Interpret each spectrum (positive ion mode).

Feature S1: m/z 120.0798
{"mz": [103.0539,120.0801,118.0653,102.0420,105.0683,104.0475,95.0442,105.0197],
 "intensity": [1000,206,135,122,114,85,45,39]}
Ion formula probably C8H10N+. This scan alone may not settle the call. RT 0.6 min.
Fragment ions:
103.0539 = C8H7+ (NH3 lost)
120.0801 = precursor

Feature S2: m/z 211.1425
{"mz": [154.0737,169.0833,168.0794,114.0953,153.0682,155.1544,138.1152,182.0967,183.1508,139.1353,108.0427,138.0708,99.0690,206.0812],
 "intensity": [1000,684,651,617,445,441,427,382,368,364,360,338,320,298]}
[M+H]+ of C11H18N2O2; a weak lead is Cyclo(proline-leucine), CC(C)CC1NC(=O)C2CCCN2C1=O or something close to it. RT 2.7 min.

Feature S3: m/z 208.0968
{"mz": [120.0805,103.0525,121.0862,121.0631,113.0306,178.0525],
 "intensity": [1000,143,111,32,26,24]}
[M+H]+ of C11H13NO3, probably N-acetylphenylalanine, CC(=O)NC(Cc1ccccc1)C(=O)O. Likely class: Carboxylic acids and derivatives. RT 2.9 min.
Ranked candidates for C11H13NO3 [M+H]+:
88% N-acetylphenylalanine, CC(=O)NC(Cc1ccccc1)C(=O)O
12% none of these
Fragment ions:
103.0525 = C8H7+
120.0805 = C8H10N+ phenylalanine immonium

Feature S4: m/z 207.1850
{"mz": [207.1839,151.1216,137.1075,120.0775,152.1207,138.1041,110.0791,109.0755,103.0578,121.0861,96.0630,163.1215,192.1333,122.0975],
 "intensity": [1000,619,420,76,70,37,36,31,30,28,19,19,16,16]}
Ion formula probably C13H23N2+. The call may need more than this one scan. RT 3.0 min.
Fragment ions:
109.0755 = C6H9N2+ (C7H14 lost)
137.1075 = C8H13N2+ (C5H10 lost)
151.1216 = C9H15N2+ (C4H8 lost)
207.1839 = precursor

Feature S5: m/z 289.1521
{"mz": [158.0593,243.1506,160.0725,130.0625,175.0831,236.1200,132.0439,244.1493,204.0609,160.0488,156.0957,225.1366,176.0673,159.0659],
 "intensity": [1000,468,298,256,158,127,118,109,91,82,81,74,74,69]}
Ion C16H21N2O3+, likely [M+H]+ of C16H20N2O3; structure open. This scan alone may not settle the call. RT 3.2 min.
Fragment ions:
132.0439 = C8H6NO+
158.0593 = C10H8NO+
225.1366 = C15H17N2+ (CH2O2 + H2O lost)
243.1506 = C15H19N2O+ (CH2O2 lost)

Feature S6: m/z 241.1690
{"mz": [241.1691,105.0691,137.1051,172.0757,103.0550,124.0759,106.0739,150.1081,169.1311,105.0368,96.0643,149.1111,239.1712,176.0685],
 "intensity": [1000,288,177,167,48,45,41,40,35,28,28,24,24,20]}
Ion formula probably C16H21N2+. This scan alone may not settle the call. RT 3.3 min.

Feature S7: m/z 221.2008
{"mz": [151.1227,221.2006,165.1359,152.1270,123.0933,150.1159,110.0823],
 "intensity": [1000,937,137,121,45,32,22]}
Ion formula probably C14H25N2+. The call may need more than this one scan. RT 3.4 min.
Fragment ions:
151.1227 = C9H15N2+ (C5H10 lost)
221.2006 = precursor

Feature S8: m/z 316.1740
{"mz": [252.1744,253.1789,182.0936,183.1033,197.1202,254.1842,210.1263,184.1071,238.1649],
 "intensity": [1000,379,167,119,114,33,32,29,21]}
Ion formula probably C15H26NO6+. This scan alone may not settle the call. RT 3.4 min.

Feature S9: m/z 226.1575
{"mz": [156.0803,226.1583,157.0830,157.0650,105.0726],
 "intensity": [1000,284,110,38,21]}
Ion formula probably C16H20N+. RT 3.6 min.
Fragment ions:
156.0803 = C11H10N+ (C5H10 lost)
226.1583 = precursor

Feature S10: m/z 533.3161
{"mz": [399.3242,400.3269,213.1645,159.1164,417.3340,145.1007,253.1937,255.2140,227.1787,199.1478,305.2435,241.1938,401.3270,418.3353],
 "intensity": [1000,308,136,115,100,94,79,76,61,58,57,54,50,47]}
Composition C27H49O8S+; not identified further. Some main peaks are unassigned, so the spectrum may be mixed. RT 4.8 min.

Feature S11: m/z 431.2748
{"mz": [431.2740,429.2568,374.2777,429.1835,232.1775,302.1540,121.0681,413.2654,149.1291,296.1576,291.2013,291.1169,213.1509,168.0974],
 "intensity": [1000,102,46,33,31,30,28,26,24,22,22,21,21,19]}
Ion formula probably C24H40NaO5+. This scan alone may not settle the call. RT 5.0 min.

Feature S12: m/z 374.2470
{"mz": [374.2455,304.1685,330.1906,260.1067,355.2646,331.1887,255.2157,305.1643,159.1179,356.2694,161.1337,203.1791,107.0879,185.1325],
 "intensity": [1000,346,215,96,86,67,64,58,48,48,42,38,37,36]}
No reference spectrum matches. No formula scored well. RT 5.0 min.

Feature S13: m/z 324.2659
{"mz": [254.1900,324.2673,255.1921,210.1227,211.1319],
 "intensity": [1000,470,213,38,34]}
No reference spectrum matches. Candidate ion formulas, none certain: C23H34N+ (score 0.45, explains 51%). RT 5.2 min.

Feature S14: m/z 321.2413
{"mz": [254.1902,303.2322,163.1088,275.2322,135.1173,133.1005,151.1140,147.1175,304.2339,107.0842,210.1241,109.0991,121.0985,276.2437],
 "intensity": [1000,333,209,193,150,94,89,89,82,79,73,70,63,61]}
Ion C20H33O3+, likely [M+H]+ of C20H32O3; structure open. RT 5.3 min.

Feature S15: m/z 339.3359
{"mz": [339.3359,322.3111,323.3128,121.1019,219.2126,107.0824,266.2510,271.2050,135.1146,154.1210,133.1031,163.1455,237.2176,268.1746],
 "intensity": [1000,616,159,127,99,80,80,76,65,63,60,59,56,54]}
Probably FA 17:1 amide of putrescine, C21H42N2O, as [M+H]+. RT 5.4 min.
Fragment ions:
121.1019 = C9H13+
154.1210 = C9H16NO+
322.3111 = C21H40NO+ (NH3 lost)
339.3359 = precursor

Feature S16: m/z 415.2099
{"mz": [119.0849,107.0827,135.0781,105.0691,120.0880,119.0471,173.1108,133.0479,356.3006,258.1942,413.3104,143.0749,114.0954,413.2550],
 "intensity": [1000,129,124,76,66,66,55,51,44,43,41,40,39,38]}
Ion C24H31O6+, likely [M+H]+ of C24H30O6; structure open. RT 5.4 min.
Fragment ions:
105.0691 = C8H9+
119.0849 = C9H11+
133.0479 = C5H9O4+

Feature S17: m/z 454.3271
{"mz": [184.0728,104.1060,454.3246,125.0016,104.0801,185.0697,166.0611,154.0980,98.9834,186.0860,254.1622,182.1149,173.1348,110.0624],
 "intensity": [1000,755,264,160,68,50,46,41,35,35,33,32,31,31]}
Probably LPC O-14:0, C22H48NO6P, as [M+H]+. RT 5.5 min.
Fragment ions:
104.1060 = C5H14NO+
166.0611 = C5H13NO3P+
184.0728 = C5H15NO4P+
454.3246 = precursor

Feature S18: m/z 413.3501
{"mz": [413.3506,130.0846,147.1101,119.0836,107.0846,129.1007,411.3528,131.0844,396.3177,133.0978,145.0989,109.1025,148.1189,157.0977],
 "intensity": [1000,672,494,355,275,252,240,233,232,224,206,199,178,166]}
Likely C16:0 N-Acyl Arginine, CCCCCCCCCCCCCCCC(=O)NC(CCCN=C(N)N)C(=O)O or a close isomer (C22H44N4O3, [M+H]+). Likely class: Carboxylic acids and derivatives. This scan alone may not settle the call. RT 5.6 min.
Ranked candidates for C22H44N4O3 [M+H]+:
27% C16:0 N-Acyl Arginine, CCCCCCCCCCCCCCCC(=O)NC(CCCN=C(N)N)C(=O)O
73% none of these
Fragment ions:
107.0846 = C8H11+
109.1025 = C8H13+
129.1007 = C6H13N2O+
131.0844 = C10H11+
133.0978 = C5H13N2O2+
157.0977 = C7H13N2O2+
396.3177 = C22H42N3O3+ (NH3 lost)
413.3506 = precursor

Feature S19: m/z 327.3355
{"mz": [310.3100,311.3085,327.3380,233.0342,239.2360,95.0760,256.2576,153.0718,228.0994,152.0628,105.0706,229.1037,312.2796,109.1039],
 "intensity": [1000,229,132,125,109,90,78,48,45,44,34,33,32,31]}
Ion C20H43N2O+, likely [M+H]+ of C20H42N2O; structure open. This scan alone may not settle the call. RT 5.6 min.
Ranked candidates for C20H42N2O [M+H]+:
9% N-(2-aminoethyl)octadecanamide, CCCCCCCCCCCCCCCCCC(=O)NCCN
7% palmitoylputrescine, CCCCCCCCCCCCCCCC(=O)NCCCCN
3% 4-amino-N-hexadecylbutanamide, CCCCCCCCCCCCCCCCNC(=O)CCCN
81% none of these
Fragment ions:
239.2360 = C16H31O+ (C4H12N2 lost)
310.3100 = C20H40NO+ (NH3 lost)
327.3380 = precursor

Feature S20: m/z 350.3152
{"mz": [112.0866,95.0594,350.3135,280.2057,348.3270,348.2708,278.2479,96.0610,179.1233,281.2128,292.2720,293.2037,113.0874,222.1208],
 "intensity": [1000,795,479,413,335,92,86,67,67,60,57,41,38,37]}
Ion C21H40N3O+, likely [M+H]+ of C21H39N3O; structure open. RT 5.6 min.
Ranked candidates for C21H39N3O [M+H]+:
15% histamine-C16:0, CCCCCCCCCCCCCCCC(=O)NCCc1ncc[nH]1
85% none of these
Fragment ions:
95.0594 = C5H7N2+
112.0866 = C5H10N3+
278.2479 = C18H32NO+ (C3H8N2 lost)
292.2720 = C18H34N3+ (C3H6O lost)
350.3135 = precursor

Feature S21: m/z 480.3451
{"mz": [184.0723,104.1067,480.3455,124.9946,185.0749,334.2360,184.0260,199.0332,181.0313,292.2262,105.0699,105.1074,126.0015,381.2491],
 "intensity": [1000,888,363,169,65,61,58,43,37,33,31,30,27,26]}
Ion C24H51NO6P+, likely [M+H]+ of C24H50NO6P; structure open. Likely class: Glycerophospholipids. RT 5.8 min.
Fragment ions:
104.1067 = C5H14NO+
184.0723 = C5H15NO4P+
480.3455 = precursor

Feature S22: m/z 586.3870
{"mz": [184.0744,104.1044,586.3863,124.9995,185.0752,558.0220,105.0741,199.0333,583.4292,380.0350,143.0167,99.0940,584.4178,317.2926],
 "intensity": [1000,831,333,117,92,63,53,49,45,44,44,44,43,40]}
Ion formula probably C31H57NO7P+. This scan alone may not settle the call. RT 6.0 min.
Fragment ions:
124.9995 = C2H6O4P+
586.3863 = precursor

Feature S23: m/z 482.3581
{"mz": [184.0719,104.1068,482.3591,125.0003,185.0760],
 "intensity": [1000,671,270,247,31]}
Probably LPC O-16:0, C24H52NO6P, as [M+H]+. RT 6.0 min.
Fragment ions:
104.1068 = C5H14NO+
125.0003 = C2H6O4P+
184.0719 = C5H15NO4P+
482.3591 = precursor

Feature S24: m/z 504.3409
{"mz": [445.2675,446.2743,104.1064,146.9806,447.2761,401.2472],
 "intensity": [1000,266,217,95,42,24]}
A weak lead: LPC O-16:0, C24H52NO6P, [M+Na]+. RT 6.0 min.
Fragment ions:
104.1064 = C5H14NO+
146.9806 = C2H5NaO4P+
445.2675 = C21H43NaO6P+ (C3H9N lost)

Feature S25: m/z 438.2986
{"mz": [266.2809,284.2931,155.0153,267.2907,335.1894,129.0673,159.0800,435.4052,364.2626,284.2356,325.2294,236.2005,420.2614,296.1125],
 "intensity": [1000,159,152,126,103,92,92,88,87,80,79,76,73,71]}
Ion formula probably C21H45NO6P+. RT 6.0 min.

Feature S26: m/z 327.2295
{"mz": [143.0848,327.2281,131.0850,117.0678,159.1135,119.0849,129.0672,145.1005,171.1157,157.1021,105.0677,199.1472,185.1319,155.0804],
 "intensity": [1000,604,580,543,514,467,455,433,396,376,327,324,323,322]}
Ion formula probably C22H31O2+. RT 6.1 min.

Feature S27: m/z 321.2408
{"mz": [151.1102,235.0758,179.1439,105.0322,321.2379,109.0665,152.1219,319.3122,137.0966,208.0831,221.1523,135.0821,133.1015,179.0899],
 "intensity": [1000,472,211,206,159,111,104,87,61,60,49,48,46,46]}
Ion formula probably C20H33O3+. RT 6.1 min.
Fragment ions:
105.0322 = C7H5O+
133.1015 = C10H13+
137.0966 = C9H13O+
151.1102 = C10H15O+
179.1439 = C12H19O+
221.1523 = C14H21O2+

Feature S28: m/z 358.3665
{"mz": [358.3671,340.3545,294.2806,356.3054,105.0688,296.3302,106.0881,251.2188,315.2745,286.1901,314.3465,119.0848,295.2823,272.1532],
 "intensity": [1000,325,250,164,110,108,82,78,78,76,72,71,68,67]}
Ion formula probably C22H48NO2+. RT 6.1 min.

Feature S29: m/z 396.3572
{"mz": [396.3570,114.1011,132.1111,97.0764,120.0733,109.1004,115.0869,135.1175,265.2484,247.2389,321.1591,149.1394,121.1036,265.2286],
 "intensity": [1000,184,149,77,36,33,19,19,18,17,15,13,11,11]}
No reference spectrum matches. No formula scored well. By mass alone: 149.1394 C5H17N4O+, 135.1175 C10H15+, 115.0869 C5H11N2O+, 114.1011 C5H12N3+, 97.0764 C5H9N2+. RT 6.3 min.

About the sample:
Source given for the study: animalia
Instrument: maXis
Preparation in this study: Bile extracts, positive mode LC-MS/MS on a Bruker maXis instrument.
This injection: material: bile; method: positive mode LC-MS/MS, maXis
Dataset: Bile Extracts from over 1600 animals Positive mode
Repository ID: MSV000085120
